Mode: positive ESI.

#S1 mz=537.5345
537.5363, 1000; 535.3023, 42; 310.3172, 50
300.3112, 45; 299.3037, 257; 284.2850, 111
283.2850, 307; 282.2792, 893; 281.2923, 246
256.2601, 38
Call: [M+H]+ of C34H68N2O2; a weak lead is N-[2-(hexadecanoylamino)ethyl]hexadecanamide, CCCCCCCCCCCCCCCC(=O)NCCNC(=O)CCCCCCCCCCCCCCC or something close to it. This scan alone may not settle the call. Confidence 0.70. Retention time: 10.4 min.
Peak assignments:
- 537.5363 C34H69N2O2+ precursor
- 299.3037 C18H39N2O+
- 282.2792 C18H36NO+
Chance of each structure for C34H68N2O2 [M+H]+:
- N-[2-(hexadecanoylamino)ethyl]hexadecanamide, CCCCCCCCCCCCCCCC(=O)NCCNC(=O)CCCCCCCCCCCCCCC: 70%
- not listed: 30%

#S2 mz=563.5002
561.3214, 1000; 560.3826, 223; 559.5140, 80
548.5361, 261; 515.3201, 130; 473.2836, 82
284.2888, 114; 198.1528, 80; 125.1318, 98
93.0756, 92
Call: Ion formula C36H67O4+; adduct and structure open. This scan alone may not settle the call. Some main peaks are unassigned, so the spectrum may be mixed. Retention time: 10.3 min.

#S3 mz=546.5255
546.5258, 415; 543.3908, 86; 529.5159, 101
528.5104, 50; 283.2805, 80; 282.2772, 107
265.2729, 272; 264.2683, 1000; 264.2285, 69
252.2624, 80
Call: Ion formula C36H68NO2+; adduct and structure open. Likely class: Sphingolipids. This scan alone may not settle the call. Confidence 0.98. Retention time: 9.9 min.
Peak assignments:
- 546.5258 C36H68NO2+ precursor
- 528.5104 C36H66NO+ (H2O lost)
- 282.2772 C18H36NO+
- 264.2683 C18H34N+

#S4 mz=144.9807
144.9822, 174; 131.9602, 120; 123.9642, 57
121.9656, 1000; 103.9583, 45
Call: Likely inorganic or metal-containing ion. Confidence 0.80. Retention time: 10.3 min.

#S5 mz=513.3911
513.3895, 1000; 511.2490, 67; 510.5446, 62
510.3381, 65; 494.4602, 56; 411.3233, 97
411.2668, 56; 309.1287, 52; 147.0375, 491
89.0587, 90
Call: Ion formula probably C33H53O4+. This scan alone may not settle the call. Retention time: 10.1 min.

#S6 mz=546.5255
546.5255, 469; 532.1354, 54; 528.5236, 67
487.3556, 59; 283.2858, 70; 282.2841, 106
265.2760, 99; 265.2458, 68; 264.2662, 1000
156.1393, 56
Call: Ion formula probably C36H68NO2+. Retention time: 9.9 min.

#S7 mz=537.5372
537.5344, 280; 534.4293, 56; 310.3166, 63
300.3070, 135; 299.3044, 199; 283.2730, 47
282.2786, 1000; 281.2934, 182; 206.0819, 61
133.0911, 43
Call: [M+H]+ of C34H68N2O2; a weak lead is N-[2-(hexadecanoylamino)ethyl]hexadecanamide, CCCCCCCCCCCCCCCC(=O)NCCNC(=O)CCCCCCCCCCCCCCC or something close to it. Likely class: Fatty Acyls. Confidence 0.67. Retention time: 10.4 min.
Peak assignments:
- 537.5344 C34H69N2O2+ precursor
- 299.3044 C18H39N2O+
- 283.2730 C17H35N2O+
- 282.2786 C18H36NO+
- 281.2934 C18H37N2+
Chance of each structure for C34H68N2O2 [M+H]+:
- N-[2-(hexadecanoylamino)ethyl]hexadecanamide, CCCCCCCCCCCCCCCC(=O)NCCNC(=O)CCCCCCCCCCCCCCC: 67%
- not listed: 33%

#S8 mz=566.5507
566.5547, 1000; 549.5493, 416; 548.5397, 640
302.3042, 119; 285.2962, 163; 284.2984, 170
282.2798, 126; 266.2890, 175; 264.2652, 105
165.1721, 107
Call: Precursor loses H2O to 548.5397. Candidate ion formulas, none certain: C36H72NO3+, score 0.92. The first would be C36H71NO3 as [M+H]+. If C36H72NO3+: fragment formulas: 548.5397 C36H70NO2+, 302.3042 C18H40NO2+, 282.2798 C18H36NO+. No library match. Retention time: 10.2 min.

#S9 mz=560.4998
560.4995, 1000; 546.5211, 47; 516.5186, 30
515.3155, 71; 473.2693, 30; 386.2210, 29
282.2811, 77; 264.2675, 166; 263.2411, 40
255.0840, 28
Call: Tentatively the lipid Cer 34:1;O2 (C34H67NO3, [M+Na]+). Retention time: 9.9 min.

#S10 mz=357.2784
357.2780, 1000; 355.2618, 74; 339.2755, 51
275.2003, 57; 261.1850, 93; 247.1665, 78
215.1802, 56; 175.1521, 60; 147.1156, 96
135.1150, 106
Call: Ion formula C24H37O2+; adduct and structure open. Retention time: 10.2 min.

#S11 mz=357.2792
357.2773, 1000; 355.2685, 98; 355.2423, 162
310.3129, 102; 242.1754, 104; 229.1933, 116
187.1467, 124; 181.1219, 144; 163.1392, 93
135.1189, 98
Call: Ion formula C24H37O2+; adduct and structure open. This scan alone may not settle the call. Retention time: 10.2 min.

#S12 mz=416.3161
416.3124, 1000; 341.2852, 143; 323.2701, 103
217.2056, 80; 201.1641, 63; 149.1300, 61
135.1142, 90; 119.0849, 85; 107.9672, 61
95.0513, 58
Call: Ion formula probably C26H42NO3+. Retention time: 10.3 min.

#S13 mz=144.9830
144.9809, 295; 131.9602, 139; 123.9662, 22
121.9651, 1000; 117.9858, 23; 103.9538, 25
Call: Likely inorganic or metal-containing ion. Confidence 0.80. Retention time: 10.4 min.

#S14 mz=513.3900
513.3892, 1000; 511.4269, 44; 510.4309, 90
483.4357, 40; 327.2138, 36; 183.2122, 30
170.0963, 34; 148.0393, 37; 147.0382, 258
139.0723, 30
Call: Small ions: 170.0963 C12H12N+. Formula: undetermined. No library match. Retention time: 10.1 min.

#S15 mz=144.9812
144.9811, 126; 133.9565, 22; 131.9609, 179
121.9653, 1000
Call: Ion formula probably C2H7ClO3P+. This scan alone may not settle the call. Some main peaks are unassigned, so the spectrum may be mixed. Retention time: 10.0 min.

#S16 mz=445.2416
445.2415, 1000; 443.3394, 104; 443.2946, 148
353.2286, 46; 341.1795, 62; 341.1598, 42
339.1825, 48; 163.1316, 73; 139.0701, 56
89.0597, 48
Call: Small ions: 163.1316 C8H19O3+, 89.0597 C4H9O2+. Often a marker: 89.0597 (polyethylene glycol unit); isomers are possible. Formula: undetermined. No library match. Retention time: 10.1 min.

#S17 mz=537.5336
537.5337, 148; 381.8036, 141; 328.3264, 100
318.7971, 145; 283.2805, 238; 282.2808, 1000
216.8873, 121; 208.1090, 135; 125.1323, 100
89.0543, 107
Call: Ion formula probably C34H69N2O2+. Retention time: 10.4 min.

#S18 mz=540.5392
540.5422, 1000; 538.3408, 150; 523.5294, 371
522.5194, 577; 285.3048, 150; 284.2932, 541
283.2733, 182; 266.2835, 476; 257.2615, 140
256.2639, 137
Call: Formula: undetermined. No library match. Retention time: 10.1 min.

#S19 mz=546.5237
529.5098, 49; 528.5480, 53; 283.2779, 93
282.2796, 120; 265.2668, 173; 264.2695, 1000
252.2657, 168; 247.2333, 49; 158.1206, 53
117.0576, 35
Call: Ion formula C36H68NO2+; adduct and structure open. This scan alone may not settle the call. Retention time: 9.9 min.

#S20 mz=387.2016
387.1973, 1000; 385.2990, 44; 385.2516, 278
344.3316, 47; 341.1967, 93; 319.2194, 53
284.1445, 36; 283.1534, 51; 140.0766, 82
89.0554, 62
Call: Precursor loses CH2O2 to 341.1967. Formula: undetermined. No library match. Retention time: 10.3 min.

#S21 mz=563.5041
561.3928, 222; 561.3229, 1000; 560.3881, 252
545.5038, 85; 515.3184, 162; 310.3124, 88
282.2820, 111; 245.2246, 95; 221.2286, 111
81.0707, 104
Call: Ion formula probably C36H67O4+. Some main peaks are unassigned, so the spectrum may be mixed. Retention time: 10.3 min.

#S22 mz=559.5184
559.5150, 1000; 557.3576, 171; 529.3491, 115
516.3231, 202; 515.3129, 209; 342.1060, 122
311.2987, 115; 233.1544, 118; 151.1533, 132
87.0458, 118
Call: Ion formula probably C34H68N2NaO2+. Another ion of the same compound would help confirm this. Retention time: 10.4 min.

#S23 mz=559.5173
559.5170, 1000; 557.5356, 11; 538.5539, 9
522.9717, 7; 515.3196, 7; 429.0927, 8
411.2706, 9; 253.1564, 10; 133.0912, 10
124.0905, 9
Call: Ion formula probably C34H68N2NaO2+. Another ion of the same compound would help confirm this. Retention time: 10.4 min.

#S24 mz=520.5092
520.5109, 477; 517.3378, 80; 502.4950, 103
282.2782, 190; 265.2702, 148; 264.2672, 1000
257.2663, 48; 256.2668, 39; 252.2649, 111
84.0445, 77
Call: Ion formula C34H66NO2+; adduct and structure open. This scan alone may not settle the call. Confidence 0.97. Retention time: 9.8 min.
Peak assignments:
- 520.5109 C34H66NO2+ precursor
- 502.4950 C34H64NO+ (H2O lost)
- 282.2782 C18H36NO+
- 264.2672 C18H34N+
- 84.0445 C4H6NO+

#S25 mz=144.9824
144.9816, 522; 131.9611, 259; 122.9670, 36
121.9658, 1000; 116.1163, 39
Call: Likely inorganic or metal-containing ion. Confidence 0.80. Retention time: 10.1 min.

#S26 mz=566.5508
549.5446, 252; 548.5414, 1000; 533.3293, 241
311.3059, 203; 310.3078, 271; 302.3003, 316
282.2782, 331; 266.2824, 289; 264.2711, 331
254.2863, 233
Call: Precursor loses H2O to 548.5414. Formula: undetermined. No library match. Retention time: 10.2 min.

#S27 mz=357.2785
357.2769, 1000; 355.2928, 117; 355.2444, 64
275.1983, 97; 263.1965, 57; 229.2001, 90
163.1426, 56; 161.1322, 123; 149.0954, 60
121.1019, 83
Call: Ion formula probably C24H37O2+. Retention time: 10.2 min.

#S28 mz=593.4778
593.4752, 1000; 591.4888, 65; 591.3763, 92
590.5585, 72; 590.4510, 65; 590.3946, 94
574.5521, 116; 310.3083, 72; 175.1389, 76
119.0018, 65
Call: Ion formula probably C36H65O6+. This scan alone may not settle the call. Retention time: 10.2 min.

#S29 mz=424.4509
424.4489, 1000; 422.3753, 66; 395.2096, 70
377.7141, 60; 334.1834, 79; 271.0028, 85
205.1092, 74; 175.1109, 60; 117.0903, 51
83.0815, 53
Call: Ion formula probably C28H58NO+. This scan alone may not settle the call. Retention time: 9.9 min.

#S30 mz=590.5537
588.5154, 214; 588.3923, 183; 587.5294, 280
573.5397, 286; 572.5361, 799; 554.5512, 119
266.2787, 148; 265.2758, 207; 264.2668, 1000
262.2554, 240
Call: Tentatively the lipid Cer 38:3;O2 (C38H71NO3, [M+H]+). This scan alone may not settle the call. Confidence 0.51. Retention time: 10.0 min.
Peak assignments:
- 572.5361 C38H70NO2+ (H2O lost)
- 264.2668 C18H34N+

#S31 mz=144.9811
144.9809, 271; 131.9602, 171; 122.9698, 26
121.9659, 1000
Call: Likely inorganic or metal-containing ion. Confidence 0.80. Retention time: 10.0 min.

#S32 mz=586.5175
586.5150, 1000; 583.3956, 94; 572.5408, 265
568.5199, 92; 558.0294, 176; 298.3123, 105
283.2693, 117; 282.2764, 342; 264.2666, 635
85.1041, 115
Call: Ion formula C36H69NNaO3+; adduct and structure open. Another ion of the same compound would help confirm this. Retention time: 10.0 min.

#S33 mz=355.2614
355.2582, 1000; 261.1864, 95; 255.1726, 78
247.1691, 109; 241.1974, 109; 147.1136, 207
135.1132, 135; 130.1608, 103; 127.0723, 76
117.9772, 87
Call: Formula: undetermined. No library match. Retention time: 10.0 min.

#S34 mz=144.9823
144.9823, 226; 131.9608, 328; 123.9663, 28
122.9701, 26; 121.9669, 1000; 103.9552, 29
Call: Likely inorganic or metal-containing ion. Confidence 0.80. Retention time: 10.0 min.

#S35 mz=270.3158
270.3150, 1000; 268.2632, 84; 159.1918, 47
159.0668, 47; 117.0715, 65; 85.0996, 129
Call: Ion formula probably C18H40N+. Retention time: 10.0 min.

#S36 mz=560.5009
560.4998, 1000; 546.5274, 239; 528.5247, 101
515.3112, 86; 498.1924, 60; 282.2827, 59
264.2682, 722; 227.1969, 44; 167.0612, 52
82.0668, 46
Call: Tentatively the lipid Cer 34:1;O2 (C34H67NO3, [M+Na]+). Another ion of the same compound would help confirm this. Confidence 0.56. Retention time: 9.9 min.
Peak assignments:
- 560.4998 C34H67NNaO3+ precursor
- 264.2682 C18H34N+

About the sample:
Organism or sample type: Homo sapiens
Mass spectrometer: maXis
Study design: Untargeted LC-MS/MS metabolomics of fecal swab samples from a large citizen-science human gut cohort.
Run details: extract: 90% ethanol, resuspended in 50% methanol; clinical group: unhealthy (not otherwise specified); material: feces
Data set: AmericanGut3K dataset
MassIVE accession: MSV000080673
